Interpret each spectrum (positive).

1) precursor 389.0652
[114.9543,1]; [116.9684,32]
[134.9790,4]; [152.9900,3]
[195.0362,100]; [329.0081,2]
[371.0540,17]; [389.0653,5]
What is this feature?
The ion at 195.0362 would be the monomer if this is a proton-bound dimer. Neutral losses: H2O to 371.0540. Formula: undetermined. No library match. It comes off at 6.6 min.

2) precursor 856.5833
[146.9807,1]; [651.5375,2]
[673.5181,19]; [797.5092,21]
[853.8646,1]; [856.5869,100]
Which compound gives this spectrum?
Likely formula C48H84NO8P ([M+Na]+, ion C48H84NNaO8P+). Likely class: Glycerophospholipids. It comes off at 6.7 min.
Annotated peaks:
797.5092: C45H75NaO8P+
856.5869: precursor

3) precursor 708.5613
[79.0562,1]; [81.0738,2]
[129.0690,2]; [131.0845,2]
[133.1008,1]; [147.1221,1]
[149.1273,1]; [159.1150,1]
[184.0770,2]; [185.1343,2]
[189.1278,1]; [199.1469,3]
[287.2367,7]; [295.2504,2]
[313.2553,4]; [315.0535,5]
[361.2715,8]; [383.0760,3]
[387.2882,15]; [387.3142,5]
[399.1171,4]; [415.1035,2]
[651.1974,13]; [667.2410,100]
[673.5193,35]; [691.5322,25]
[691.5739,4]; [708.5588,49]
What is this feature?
Tentative composition C45H74NO5+. It comes off at 7.3 min.

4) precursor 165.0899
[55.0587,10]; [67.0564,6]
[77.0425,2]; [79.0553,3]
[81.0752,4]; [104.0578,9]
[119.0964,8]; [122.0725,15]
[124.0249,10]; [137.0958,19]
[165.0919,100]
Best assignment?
Neutral losses: CO to 137.0958. Formula: undetermined. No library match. It comes off at 7.5 min.

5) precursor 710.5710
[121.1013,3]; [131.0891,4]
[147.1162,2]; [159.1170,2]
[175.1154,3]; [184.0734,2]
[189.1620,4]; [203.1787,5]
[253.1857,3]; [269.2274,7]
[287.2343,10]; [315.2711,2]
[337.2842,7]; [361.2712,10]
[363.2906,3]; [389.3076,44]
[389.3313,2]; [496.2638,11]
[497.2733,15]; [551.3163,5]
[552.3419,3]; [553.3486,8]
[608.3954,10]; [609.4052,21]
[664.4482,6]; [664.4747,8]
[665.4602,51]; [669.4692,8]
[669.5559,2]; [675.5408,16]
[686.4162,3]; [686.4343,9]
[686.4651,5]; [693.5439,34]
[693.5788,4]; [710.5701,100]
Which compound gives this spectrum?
Tentative composition C45H76NO5+. It comes off at 7.6 min.

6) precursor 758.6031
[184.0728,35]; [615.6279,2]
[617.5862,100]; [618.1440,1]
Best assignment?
Tentative composition C43H85NO7P+. Likely class: Glycerophospholipids. This scan alone may not settle the call. It comes off at 7.9 min.
Annotated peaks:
184.0728: C5H15NO4P+
617.5862: C41H77O3+

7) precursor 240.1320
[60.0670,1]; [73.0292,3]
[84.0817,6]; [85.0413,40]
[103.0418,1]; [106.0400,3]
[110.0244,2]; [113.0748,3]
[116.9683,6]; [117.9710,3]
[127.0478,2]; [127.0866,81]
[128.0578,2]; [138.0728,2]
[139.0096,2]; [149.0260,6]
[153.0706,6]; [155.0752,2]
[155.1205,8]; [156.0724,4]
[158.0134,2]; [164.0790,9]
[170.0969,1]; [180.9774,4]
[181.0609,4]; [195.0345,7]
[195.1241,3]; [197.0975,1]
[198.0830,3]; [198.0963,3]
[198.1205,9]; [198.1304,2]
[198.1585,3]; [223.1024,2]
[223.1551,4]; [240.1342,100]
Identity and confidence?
Neutral losses: C2H2O to 198.1205. Fragments with one fitting formula: 84.0817 C5H10N+. Formula: undetermined. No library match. It comes off at 8.8 min.

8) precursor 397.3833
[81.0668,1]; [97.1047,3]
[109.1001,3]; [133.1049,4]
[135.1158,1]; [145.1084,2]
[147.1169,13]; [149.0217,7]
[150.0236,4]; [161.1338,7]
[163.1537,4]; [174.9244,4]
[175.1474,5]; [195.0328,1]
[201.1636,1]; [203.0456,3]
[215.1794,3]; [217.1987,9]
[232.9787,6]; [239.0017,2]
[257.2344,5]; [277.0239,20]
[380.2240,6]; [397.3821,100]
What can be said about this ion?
Fragments with one fitting formula: 147.1169 C11H15+, 145.1084 C5H13N4O+. Formula: undetermined. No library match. It comes off at 8.9 min.

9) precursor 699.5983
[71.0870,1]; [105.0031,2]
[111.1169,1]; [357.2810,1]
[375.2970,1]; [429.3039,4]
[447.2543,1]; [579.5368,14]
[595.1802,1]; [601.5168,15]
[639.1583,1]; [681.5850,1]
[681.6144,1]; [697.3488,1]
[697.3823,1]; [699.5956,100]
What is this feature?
Likely inorganic or metal-containing ion. It comes off at 9.0 min.

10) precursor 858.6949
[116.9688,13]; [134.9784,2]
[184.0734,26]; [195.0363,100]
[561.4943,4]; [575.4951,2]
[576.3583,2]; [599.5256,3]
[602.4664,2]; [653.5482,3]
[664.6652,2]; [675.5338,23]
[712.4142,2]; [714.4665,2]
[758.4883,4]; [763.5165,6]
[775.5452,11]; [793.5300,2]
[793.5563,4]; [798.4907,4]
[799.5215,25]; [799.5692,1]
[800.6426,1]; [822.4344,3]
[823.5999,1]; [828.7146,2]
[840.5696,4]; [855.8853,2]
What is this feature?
Likely formula C49H96NO8P ([M+H]+, ion C49H97NO8P+). This scan alone may not settle the call. It comes off at 9.1 min.
Annotated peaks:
184.0734: C5H15NO4P+
675.5338: C38H76O7P+

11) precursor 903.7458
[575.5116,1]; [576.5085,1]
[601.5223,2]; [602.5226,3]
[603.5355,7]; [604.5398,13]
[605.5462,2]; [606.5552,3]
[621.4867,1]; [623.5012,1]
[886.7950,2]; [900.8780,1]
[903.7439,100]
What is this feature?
Tentative composition C55H100NO8+. What was isolated is the M+1 isotope of that ion. It comes off at 9.1 min.

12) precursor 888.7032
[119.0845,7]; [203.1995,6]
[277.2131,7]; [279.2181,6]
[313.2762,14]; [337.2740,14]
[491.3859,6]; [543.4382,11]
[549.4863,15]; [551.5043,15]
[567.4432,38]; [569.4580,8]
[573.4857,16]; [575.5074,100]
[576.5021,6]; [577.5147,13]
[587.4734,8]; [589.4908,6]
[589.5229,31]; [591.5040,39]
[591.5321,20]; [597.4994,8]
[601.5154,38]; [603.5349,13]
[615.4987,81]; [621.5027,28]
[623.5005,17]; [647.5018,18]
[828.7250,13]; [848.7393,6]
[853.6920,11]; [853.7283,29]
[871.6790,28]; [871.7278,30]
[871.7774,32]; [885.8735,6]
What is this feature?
The ion is C57H94NO6+. Likely class: Glycerolipids. This scan alone may not settle the call. It comes off at 9.5 min.
Annotated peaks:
279.2181: C14H31O5+
337.2740: C21H37O3+
549.4863: C35H65O4+
551.5043: C35H67O4+
567.4432: C37H59O4+
569.4580: C37H61O4+
573.4857: C37H65O4+
576.5021: C36H66NO4+
591.5040: C40H65NO2+•
603.5349: C39H71O4+
615.4987: C39H67O5+
647.5018: C43H67O4+
853.6920: C57H91NO4+•
871.6790: C57H91O6+

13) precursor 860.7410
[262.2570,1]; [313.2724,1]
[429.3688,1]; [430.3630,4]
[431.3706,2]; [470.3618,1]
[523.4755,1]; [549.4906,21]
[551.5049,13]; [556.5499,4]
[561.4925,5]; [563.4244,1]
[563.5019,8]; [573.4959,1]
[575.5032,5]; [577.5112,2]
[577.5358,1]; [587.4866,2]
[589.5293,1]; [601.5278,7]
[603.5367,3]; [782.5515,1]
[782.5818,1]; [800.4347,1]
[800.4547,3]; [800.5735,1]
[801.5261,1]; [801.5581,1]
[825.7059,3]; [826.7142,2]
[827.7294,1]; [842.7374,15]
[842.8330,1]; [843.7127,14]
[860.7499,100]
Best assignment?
Neutral losses: NH3 to 843.7127, H2O + NH3 to 825.7059. Formula: undetermined. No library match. It comes off at 9.7 min.

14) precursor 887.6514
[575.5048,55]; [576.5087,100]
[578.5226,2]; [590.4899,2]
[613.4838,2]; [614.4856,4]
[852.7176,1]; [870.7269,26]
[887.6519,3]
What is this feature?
Tentative composition C55H92KO6+. Another ion of the same compound would help confirm this. It comes off at 9.7 min.

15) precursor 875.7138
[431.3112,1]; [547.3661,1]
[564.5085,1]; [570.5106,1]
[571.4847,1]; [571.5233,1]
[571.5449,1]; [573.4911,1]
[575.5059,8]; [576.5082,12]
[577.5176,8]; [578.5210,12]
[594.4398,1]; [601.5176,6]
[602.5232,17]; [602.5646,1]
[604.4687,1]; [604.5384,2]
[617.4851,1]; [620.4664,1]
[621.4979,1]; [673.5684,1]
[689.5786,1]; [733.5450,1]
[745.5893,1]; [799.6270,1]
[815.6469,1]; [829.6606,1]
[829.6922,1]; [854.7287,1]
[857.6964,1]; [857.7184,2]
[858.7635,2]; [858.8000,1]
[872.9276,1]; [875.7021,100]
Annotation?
Tentative composition C57H95O6+. Another ion of the same compound would help confirm this. It comes off at 9.8 min.

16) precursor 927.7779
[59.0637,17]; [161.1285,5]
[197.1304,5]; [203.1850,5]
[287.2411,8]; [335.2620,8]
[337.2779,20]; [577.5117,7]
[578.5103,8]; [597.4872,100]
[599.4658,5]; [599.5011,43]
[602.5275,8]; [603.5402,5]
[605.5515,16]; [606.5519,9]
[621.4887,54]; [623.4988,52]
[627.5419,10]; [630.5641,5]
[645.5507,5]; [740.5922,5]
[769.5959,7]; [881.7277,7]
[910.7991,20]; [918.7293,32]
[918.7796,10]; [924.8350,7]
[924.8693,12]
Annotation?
Tentative composition C57H103N2O7+. Another ion of the same compound would help confirm this. It comes off at 9.8 min.
Annotated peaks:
161.1285: C7H17N2O2+
337.2779: C24H35N+•
577.5117: C39H65N2O+
605.5515: C39H73O4+
621.4887: C36H65N2O6+
623.4988: C36H67N2O6+
769.5959: C48H81O7+
881.7277: C56H97O7+

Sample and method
Study organism: Homo sapiens/Rattus norvegicus
Method: QTOF positive mode
Dataset: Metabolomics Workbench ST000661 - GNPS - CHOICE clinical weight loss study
